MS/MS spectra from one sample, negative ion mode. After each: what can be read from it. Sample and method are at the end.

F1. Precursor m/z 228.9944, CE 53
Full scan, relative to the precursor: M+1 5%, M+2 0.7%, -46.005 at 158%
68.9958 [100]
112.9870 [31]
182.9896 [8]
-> Tentative composition C4H3F6O4-. Observed at 261 s.
Peak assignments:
  m/z 68.9958 CF3-
  m/z 182.9896 C3HF6O2- loss of CH2O2

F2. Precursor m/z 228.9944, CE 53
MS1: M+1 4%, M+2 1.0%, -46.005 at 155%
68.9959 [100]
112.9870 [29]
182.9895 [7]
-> Tentative composition C4H3F6O4-. Observed at 283 s.
Peak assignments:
  m/z 68.9959 CF3-
  m/z 182.9895 C3HF6O2- loss of CH2O2

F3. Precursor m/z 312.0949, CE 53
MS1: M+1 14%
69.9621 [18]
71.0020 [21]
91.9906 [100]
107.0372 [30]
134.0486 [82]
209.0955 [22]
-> [M+HCOO]- of C10H13N5O4; best candidate, uncertain: Adenosine, Nc1ncnc2c1ncn2C1OC(CO)C(O)C1O. Observed at 254 s.
Chance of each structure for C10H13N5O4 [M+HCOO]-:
  Adenosine, Nc1ncnc2c1ncn2C1OC(CO)C(O)C1O 0.66
  something else 0.34
Peak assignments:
  m/z 107.0372 C4H3N4-
  m/z 134.0486 C7H6N2O-•

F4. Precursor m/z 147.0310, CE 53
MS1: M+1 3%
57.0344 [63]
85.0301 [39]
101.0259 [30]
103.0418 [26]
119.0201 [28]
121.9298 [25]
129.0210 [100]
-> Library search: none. Formula: undetermined. Neutral losses: H2O to 129.0210, CO2 to 103.0418, CH2O2 to 101.0259. By mass alone: 85.0301 C4H5O2-, 57.0344 C3H5O-. Observed at 264 s.

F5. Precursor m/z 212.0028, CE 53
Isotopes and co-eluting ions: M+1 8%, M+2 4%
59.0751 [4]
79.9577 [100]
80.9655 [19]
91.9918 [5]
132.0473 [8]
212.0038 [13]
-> Likely inorganic or metal-containing ion. Observed at 261 s.

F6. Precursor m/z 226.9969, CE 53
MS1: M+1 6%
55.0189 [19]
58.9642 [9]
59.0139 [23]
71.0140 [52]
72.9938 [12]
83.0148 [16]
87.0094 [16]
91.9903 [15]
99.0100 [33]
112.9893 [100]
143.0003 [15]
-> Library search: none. Formula: undetermined. By mass alone: 71.0140 C3H3O2-, 59.0139 C2H3O2-, 55.0189 C3H3O-. Observed at 297 s.

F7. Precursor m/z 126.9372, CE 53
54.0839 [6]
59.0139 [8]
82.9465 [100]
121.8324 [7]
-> Likely inorganic or metal-containing ion. Observed at 290 s.

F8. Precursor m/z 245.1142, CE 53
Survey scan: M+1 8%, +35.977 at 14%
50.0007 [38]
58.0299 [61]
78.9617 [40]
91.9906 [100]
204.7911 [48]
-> Tentative composition C10H17N2O5-. A better scan would help confirm this. Observed at 291 s.
Peak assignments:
  m/z 58.0299 C2H4NO-

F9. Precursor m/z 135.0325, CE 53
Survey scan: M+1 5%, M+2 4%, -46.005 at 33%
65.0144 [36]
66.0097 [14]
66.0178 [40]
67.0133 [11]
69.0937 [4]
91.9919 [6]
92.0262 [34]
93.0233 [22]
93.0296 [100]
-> Tentative composition C5H3N4O-. Some main peaks are unassigned, so the spectrum may be mixed. Observed at 270 s.

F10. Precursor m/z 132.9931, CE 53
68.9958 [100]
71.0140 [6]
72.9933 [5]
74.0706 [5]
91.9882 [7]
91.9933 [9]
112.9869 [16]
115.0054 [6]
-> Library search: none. Formula: undetermined. By mass alone: 71.0140 C3H3O2-. The spectrum may be mixed. Observed at 287 s.

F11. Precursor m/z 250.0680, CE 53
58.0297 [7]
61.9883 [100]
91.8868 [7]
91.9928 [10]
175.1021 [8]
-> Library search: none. Tentative formulas, best first: C7H12N3O7- 0.59. By mass alone: 58.0297 C2H4NO-. Observed at 291 s.

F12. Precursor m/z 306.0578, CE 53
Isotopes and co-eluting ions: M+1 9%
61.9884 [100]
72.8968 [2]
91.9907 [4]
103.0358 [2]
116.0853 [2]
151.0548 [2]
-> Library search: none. Tentative formulas, best first: C9H12N3O9- 0.89; C15H10F2NO4- 0.09. Observed at 297 s.

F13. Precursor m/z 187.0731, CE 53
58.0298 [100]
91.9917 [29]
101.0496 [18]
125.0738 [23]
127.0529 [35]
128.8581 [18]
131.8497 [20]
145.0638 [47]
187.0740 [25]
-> Tentative composition C7H11N2O4-. The spectrum may be mixed. Observed at 280 s.

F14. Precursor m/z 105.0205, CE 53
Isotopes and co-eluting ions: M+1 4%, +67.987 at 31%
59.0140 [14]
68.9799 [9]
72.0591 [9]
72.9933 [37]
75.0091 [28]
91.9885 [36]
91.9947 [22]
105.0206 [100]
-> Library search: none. Formula: undetermined. Neutral losses: CH2O to 75.0091, CH4O to 72.9933, CH2O2 to 59.0140. By mass alone: 75.0091 C2H3O3-, 72.9933 C2HO3-, 59.0140 C2H3O2-. Observed at 271 s.

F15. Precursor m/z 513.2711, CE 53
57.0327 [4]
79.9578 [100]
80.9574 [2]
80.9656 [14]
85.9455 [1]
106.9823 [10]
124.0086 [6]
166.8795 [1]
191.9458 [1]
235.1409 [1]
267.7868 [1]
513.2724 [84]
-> Likely formula C26H43NO7S ([M-H]-, ion C26H42NO7S-). Likely class: Steroids and steroid derivatives. What was isolated is the M+1 isotope of that ion. Observed at 283 s.

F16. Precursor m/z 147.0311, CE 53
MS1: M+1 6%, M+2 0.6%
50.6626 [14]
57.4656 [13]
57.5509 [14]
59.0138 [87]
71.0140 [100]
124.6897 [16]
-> Tentative composition C5H7O5-. Observed at 277 s.
Peak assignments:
  m/z 59.0138 C2H3O2- loss of C3H4O3
  m/z 71.0140 C3H3O2- loss of C2H4O3

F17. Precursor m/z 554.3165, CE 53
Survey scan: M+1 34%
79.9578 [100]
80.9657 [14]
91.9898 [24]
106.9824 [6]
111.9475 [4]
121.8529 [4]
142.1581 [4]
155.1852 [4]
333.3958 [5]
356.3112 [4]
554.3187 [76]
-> Likely formula C29H49NO7S ([M-H]-, ion C29H48NO7S-). Likely class: Steroids and steroid derivatives. A better scan would help confirm this. Observed at 271 s.
Peak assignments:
  m/z 80.9657 HO3S-
  m/z 554.3187 precursor

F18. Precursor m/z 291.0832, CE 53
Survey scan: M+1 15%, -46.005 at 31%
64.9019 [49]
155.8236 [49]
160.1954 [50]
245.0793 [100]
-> Tentative composition C10H15N2O8-. Some main peaks are unassigned, so the spectrum may be mixed. Observed at 287 s.

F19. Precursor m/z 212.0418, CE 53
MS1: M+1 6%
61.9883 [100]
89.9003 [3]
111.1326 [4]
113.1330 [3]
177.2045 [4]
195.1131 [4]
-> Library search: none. Tentative formulas, best first: C5H10NO8- 0.13; C6H14NO3S2- 0.09. Observed at 277 s.

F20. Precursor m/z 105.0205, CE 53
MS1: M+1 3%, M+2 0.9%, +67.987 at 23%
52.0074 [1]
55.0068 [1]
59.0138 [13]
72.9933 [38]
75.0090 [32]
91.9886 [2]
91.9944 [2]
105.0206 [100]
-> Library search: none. Formula: undetermined. Neutral losses: CH2O to 75.0090, CH4O to 72.9933. By mass alone: 75.0090 C2H3O3-, 72.9933 C2HO3-, 59.0138 C2H3O2-. Observed at 293 s.

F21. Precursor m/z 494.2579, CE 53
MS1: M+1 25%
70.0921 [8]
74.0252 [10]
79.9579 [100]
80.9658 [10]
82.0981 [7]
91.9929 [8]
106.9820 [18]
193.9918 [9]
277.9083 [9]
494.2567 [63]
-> Likely formula C26H41NO6S ([M-H]-, ion C26H40NO6S-). Likely class: Steroids and steroid derivatives. Observed at 261 s.
Chance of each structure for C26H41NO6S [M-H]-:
  CC(=CCC(=O)NCCS(=O)(=O)O)C1CCC2C3C(O)CC4CC(=O)CCC4(C)C3CCC12C 0.06
  CC(CCC(=O)NCCS(=O)(=O)O)C1CCC2C3C=CC4CC(=O)CCC4(C)C3CC(O)C12C (in silico) 0.04
  something else 0.90
Peak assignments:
  m/z 74.0252 C2H4NO2-
  m/z 80.9658 HO3S-
  m/z 494.2567 precursor

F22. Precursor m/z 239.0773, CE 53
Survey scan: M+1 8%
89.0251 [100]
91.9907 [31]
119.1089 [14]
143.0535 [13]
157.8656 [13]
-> Likely formula C8H16O8 ([M-H]-, ion C8H15O8-). Observed at 281 s.
Chance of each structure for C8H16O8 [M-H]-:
  glycero-galacto-Octulose, OCC(O)C1OC(O)(CO)C(O)C(O)C1O 0.13
  gluco-l-glycero-3-octulose, O=C(C(O)CO)C(O)C(O)C(O)C(O)CO 0.04
  something else 0.83
Peak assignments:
  m/z 89.0251 C3H5O3-

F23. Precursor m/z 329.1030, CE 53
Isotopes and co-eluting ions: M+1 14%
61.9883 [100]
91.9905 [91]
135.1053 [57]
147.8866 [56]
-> Tentative composition C18H17O6-. A better scan would help confirm this. Some main peaks are unassigned, so the spectrum may be mixed. Observed at 268 s.

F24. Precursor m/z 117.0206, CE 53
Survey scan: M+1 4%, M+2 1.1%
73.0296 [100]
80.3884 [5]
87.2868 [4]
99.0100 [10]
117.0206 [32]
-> Tentative composition C5HN4-. This ion alone may not settle the call. Observed at 270 s.

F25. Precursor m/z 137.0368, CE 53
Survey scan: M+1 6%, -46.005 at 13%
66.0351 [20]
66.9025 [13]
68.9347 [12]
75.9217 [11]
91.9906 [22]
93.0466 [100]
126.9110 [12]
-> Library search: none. Formula: undetermined. Neutral losses: CO2 to 93.0466. By mass alone: 66.0351 C4H4N-. Observed at 264 s.

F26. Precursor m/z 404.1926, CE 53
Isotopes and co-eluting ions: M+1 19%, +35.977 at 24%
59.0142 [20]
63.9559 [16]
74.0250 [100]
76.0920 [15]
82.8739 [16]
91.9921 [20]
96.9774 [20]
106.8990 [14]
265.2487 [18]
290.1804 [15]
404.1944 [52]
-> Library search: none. Tentative formulas, best first: C18H30NO9- 0.56. Assuming C18H30NO9-: fragments: 74.0250 C2H4NO2-, 59.0142 C2H3O2-. Observed at 294 s.

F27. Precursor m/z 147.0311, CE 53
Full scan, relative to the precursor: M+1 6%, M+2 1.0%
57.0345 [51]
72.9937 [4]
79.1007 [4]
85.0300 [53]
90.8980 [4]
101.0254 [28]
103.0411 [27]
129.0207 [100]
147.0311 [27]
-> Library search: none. Formula: undetermined. Neutral losses: H2O to 129.0207, CO2 to 103.0411, CH2O2 to 101.0254. By mass alone: 85.0300 C4H5O2-, 57.0345 C3H5O-. Observed at 287 s.

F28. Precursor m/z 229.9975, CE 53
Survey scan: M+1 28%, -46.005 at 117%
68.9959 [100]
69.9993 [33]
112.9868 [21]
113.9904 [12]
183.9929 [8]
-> Tentative composition C4H3F6O4-. What was isolated is the M+1 isotope of that ion. Observed at 304 s.

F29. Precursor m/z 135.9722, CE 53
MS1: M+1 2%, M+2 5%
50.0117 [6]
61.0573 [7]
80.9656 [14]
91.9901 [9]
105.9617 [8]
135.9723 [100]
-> Likely inorganic or metal-containing ion. A better scan would help confirm this. Observed at 297 s.

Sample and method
Organism: Mus musculus
Acquired on: Thermo Q Exactive Orbitrap
Sample metadata: time: 4 h after injection; treatment: vehicle (saline); material: duodenum intestinal content; treatment group: Vehicle; chromatography: HILIC; Merck SeQuant ZIC-HILIC (150 x 2.1 mm, 5 µm); sample source: Intestinal content
Data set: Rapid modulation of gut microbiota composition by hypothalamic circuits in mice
